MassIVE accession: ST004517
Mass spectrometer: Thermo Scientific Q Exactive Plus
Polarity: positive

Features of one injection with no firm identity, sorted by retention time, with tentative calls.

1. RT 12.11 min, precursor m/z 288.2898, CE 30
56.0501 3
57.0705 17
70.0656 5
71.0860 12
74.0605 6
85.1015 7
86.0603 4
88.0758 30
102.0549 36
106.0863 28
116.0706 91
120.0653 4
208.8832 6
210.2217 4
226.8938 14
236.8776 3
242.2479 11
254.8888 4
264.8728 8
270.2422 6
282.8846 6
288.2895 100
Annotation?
Composition C17H38NO2+; not identified further. The spectrum may be mixed.

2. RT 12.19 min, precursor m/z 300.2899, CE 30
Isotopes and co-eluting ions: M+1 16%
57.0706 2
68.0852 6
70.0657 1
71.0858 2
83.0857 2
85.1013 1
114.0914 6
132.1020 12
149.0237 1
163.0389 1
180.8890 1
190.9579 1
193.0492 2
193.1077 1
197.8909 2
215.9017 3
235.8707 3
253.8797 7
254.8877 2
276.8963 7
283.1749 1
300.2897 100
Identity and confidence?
Composition C18H38NO2+; not identified further.

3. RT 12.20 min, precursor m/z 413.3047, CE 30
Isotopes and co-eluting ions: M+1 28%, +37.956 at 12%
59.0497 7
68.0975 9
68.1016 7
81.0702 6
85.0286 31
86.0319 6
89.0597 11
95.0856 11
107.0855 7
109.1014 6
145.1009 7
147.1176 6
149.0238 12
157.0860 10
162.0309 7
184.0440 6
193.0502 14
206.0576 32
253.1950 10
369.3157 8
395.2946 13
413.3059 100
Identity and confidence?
Ion formula probably C27H41O3+. May be an in-source fragment. (p = 0.75).
Peaks: 59.0497: C3H7O+ | 81.0702: C6H9+ | 85.0286: C4H5O2+ | 95.0856: C7H11+ | 107.0855: C8H11+ | 109.1014: C8H13+ | 145.1009: C11H13+ | 147.1176: C11H15+ | 149.0238: C8H5O3+ | 157.0860: C8H13O3+ | 162.0309: C9H6O3+• | 253.1950: C19H25+ | 369.3157: C26H41O+ loss of CO2 | 395.2946: C27H39O2+ loss of H2O | 413.3059: C27H41O3+ (precursor)

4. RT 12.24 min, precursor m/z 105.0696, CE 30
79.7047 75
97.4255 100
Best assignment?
Ion formula probably C8H9+. May be an in-source fragment. Much of the strong signal is not assigned to this ion.

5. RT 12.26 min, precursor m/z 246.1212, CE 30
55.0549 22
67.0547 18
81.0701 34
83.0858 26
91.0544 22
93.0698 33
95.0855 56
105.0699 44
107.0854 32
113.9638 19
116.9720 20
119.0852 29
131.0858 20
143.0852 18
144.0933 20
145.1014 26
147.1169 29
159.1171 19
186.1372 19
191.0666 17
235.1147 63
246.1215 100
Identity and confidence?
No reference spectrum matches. Formula: undetermined. Fragments with one fitting formula: 119.0852 C9H11+, 107.0854 C8H11+, 105.0699 C8H9+, 95.0855 C7H11+, 93.0698 C7H9+, 91.0544 C7H7+, 83.0858 C6H11+, 81.0701 C6H9+, 67.0547 C5H7+, 55.0549 C4H7+. Possible markers: 91.0544 (benzyl or tropylium).

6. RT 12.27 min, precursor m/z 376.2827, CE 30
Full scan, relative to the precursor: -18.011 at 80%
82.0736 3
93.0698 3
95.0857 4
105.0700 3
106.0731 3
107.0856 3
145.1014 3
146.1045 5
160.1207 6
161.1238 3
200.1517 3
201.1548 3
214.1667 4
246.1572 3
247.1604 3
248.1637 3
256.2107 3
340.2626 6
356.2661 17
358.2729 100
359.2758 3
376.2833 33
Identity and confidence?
Ion formula probably C23H38NO3+. (p = 0.76).
Peaks: 340.2626: C23H34NO+ loss of 2 H2O | 358.2729: C23H36NO2+ loss of H2O | 376.2833: C23H38NO3+ (precursor)

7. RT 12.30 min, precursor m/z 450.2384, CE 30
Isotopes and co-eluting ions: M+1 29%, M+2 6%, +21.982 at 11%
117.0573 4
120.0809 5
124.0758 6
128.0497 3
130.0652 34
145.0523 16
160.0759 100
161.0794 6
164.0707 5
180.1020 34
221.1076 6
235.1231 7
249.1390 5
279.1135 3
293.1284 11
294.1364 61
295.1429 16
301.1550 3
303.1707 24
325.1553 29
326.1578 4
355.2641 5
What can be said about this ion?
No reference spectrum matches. Candidate ion formulas, none certain: C26H32N3O4+ (score 0.64, explains 89%). Top candidate: [M+H]+ of C26H31N3O4. Under C26H32N3O4+: peaks explained: 325.1553 C19H21N2O3+, 303.1707 C17H23N2O3+, 293.1284 C18H17N2O2+, 249.1390 C17H17N2+, 235.1231 C16H15N2+, 221.1076 C15H13N2+, 180.1020 C10H14NO2+, 164.0707 C9H10NO2+, 160.0759 C10H10NO+, 130.0652 C9H8N+, 124.0758 C7H10NO+, 120.0809 C8H10N+.

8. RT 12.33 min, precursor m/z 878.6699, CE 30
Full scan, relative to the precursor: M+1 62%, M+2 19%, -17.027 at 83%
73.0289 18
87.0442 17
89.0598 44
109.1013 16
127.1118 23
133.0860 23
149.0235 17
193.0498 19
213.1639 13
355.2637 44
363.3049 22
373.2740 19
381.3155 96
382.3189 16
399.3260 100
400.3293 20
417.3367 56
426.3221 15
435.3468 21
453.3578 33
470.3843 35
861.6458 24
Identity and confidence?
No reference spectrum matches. Formula: undetermined. Losses from the precursor: NH3 to 861.6458. Fragments with one fitting formula: 127.1118 C8H15O+, 109.1013 C8H13+, 89.0598 C4H9O2+, 87.0442 C4H7O2+, 73.0289 C3H5O2+. Possible markers: 89.0598 (polyethylene glycol unit).

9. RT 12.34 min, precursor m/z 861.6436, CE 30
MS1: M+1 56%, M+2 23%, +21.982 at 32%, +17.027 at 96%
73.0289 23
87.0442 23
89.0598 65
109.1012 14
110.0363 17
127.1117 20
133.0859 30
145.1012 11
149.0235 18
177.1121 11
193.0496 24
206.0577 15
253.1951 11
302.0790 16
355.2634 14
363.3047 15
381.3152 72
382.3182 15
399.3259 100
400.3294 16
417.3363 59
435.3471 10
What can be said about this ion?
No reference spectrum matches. Formula: undetermined. Fragments with one fitting formula: 145.1012 C11H13+, 109.1012 C8H13+, 89.0598 C4H9O2+, 87.0442 C4H7O2+, 73.0289 C3H5O2+. Possible markers: 89.0598 (polyethylene glycol unit).

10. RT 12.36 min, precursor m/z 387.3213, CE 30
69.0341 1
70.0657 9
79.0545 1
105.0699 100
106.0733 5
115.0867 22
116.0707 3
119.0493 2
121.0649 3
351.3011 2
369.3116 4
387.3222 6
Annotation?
[M+H]+ of C21H42N2O4; probably 3-hydroxyhexadecanoyl ornithine, CCCCCCCCCCCCCC(O)CC(=O)NC(CCCN)C(=O)O or a near isomer. Likely class: Carboxylic acids and derivatives. (p = 0.77) The spectrum may be mixed.
Peaks: 70.0657: C4H8N+ | 105.0699: C8H9+ | 115.0867: C5H11N2O+ | 369.3116: C21H41N2O3+ loss of H2O | 387.3222: C21H43N2O4+ (precursor)
Ranked candidates for C21H42N2O4 [M+H]+: 3-hydroxyhexadecanoyl ornithine, CCCCCCCCCCCCCC(O)CC(=O)NC(CCCN)C(=O)O (13%) | something else (87%)

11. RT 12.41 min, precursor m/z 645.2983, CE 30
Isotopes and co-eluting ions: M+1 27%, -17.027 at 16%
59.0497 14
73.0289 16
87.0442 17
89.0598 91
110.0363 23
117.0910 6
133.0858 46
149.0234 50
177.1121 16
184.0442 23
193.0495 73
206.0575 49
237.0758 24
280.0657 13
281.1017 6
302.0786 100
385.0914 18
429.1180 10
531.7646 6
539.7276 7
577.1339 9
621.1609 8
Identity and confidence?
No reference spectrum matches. Candidate ion formulas, none certain: C28H45N4O13+ (score 0.11, explains 84%). Fragments with one fitting formula: 89.0598 C4H9O2+, 87.0442 C4H7O2+, 73.0289 C3H5O2+, 59.0497 C3H7O+. Possible markers: 89.0598 (polyethylene glycol unit).

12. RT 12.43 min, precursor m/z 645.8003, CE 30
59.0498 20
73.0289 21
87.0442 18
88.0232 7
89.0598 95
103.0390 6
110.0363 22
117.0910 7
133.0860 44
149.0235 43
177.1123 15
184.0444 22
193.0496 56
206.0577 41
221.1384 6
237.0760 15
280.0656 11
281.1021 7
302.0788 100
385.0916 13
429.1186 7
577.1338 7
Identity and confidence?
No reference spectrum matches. Formula: undetermined. Fragments with one fitting formula: 117.0910 C6H13O2+, 103.0390 C4H7O3+, 89.0598 C4H9O2+, 87.0442 C4H7O2+, 73.0289 C3H5O2+, 59.0498 C3H7O+. Possible markers: 89.0598 (polyethylene glycol unit). The spectrum may be mixed.

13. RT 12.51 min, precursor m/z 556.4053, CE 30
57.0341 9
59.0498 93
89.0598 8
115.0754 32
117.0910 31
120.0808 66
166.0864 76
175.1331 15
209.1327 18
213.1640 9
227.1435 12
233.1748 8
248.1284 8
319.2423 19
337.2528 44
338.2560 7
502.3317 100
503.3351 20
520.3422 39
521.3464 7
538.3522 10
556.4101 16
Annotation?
Composition C27H58NO10+; not identified further. Likely class: Organooxygen compounds. This scan alone may not settle the call. (p = 0.96) The spectrum may be mixed.
Peaks: 57.0341: C3H5O+ | 59.0498: C3H7O+ | 89.0598: C4H9O2+ | 115.0754: C6H11O2+ | 117.0910: C6H13O2+ | 166.0864: C9H12NO2+ | 175.1331: C9H19O3+ | 209.1327: C16H17+ | 213.1640: C16H21+ | 227.1435: C16H19O+ | 233.1748: C12H25O4+ | 248.1284: C14H18NO3+ | 556.4101: C27H58NO10+ (precursor)

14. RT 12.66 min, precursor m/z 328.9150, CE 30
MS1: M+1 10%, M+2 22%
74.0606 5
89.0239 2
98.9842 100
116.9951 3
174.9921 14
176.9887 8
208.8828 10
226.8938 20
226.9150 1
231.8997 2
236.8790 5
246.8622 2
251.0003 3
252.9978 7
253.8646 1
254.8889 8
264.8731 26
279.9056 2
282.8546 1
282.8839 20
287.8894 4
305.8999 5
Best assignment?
Likely inorganic or metal-containing ion. (p = 0.80)

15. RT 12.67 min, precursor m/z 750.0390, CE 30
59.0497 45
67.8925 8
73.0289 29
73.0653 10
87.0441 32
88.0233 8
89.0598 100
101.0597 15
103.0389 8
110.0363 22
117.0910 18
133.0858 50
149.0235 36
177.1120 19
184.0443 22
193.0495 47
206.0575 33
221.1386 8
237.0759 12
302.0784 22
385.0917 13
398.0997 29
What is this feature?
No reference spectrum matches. Formula: undetermined. Fragments with one fitting formula: 117.0910 C6H13O2+, 103.0389 C4H7O3+, 101.0597 C5H9O2+, 89.0598 C4H9O2+, 87.0441 C4H7O2+, 73.0653 C4H9O+, 73.0289 C3H5O2+, 59.0497 C3H7O+. Possible markers: 89.0598 (polyethylene glycol unit). The spectrum may be mixed.

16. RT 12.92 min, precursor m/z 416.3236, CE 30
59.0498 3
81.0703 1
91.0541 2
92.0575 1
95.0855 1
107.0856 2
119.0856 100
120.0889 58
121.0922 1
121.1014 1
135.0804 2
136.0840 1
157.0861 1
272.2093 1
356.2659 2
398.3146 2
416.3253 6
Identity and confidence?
Composition C27H43O3+; not identified further. The selected precursor is its M+1 isotope peak. (p = 0.98) The spectrum may be mixed.

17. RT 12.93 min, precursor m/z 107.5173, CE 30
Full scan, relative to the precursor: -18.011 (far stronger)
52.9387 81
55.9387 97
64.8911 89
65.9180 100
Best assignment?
Likely inorganic or metal-containing ion. (p = 0.65)

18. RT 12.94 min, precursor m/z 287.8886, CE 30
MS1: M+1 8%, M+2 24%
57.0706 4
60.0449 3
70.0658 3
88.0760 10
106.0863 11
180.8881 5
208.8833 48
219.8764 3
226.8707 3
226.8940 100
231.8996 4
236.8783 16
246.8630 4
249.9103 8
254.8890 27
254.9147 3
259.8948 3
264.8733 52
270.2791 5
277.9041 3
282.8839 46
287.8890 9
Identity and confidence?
Likely inorganic or metal-containing ion. (p = 0.80)

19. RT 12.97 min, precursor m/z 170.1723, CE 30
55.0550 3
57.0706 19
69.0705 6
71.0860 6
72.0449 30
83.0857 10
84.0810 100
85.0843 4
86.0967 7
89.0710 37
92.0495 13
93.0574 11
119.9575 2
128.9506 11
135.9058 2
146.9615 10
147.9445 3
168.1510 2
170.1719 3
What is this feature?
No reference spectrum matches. Formula: undetermined. The spectrum may be mixed.

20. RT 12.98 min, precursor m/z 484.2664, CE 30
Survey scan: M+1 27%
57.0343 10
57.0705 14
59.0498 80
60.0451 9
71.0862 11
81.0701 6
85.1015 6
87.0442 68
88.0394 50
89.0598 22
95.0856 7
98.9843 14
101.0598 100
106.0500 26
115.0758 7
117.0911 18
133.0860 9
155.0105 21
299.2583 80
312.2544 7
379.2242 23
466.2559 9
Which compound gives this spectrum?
Ion formula probably C21H43NO9P+. The call may need more than this one scan. (p = 0.54).
Peaks: 57.0343: C3H5O+ | 57.0705: C4H9+ | 59.0498: C3H7O+ | 60.0451: C2H6NO+ | 71.0862: C5H11+ | 81.0701: C6H9+ | 85.1015: C6H13+ | 87.0442: C4H7O2+ | 88.0394: C3H6NO2+ | 89.0598: C4H9O2+ | 95.0856: C7H11+ | 98.9843: H4O4P+ | 101.0598: C5H9O2+ | 106.0500: C3H8NO3+ | 115.0758: C6H11O2+ | 117.0911: C6H13O2+ | 155.0105: C3H8O5P+ | 299.2583: C18H35O3+ | 312.2544: C18H34NO3+ | 379.2242: C18H36O6P+ | 466.2559: C21H41NO8P+ loss of H2O

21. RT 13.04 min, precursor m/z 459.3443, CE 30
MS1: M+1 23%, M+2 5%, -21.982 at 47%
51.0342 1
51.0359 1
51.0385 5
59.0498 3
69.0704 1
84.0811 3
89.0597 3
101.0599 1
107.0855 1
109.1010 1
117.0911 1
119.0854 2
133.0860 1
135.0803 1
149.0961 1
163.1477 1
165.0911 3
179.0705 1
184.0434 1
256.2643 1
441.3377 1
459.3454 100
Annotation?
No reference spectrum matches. Formula: undetermined. Losses from the precursor: C8H13NO5 to 256.2643. Fragments with one fitting formula: 163.1477 C12H19+, 149.0961 C10H13O+, 119.0854 C9H11+, 117.0911 C6H13O2+, 109.1010 C8H13+, 107.0855 C8H11+, 101.0599 C5H9O2+, 89.0597 C4H9O2+, 84.0811 C5H10N+, 69.0704 C5H9+, 59.0498 C3H7O+. Possible markers: 89.0597 (polyethylene glycol unit), 84.0811 (lysine or pipecolate immonium).

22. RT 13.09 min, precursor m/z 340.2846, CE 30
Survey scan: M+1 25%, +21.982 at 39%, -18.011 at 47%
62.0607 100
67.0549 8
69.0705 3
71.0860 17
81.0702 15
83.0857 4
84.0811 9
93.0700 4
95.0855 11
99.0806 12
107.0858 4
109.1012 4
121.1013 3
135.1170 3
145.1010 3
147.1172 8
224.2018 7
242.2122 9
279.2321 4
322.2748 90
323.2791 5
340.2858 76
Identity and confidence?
Ion C20H38NO3+, likely [M+H]+ of C20H37NO3; structure open. Likely class: Organonitrogen compounds. (p = 0.93).
Peaks: 62.0607: C2H8NO+ | 67.0549: C5H7+ | 71.0860: C5H11+ | 81.0702: C6H9+ | 84.0811: C5H10N+ | 93.0700: C7H9+ | 95.0855: C7H11+ | 99.0806: C6H11O+ | 107.0858: C8H11+ | 109.1012: C8H13+ | 147.1172: C11H15+ | 224.2018: C14H26NO+ | 242.2122: C14H28NO2+ loss of C6H10O | 322.2748: C20H36NO2+ loss of H2O | 340.2858: C20H38NO3+ (precursor)
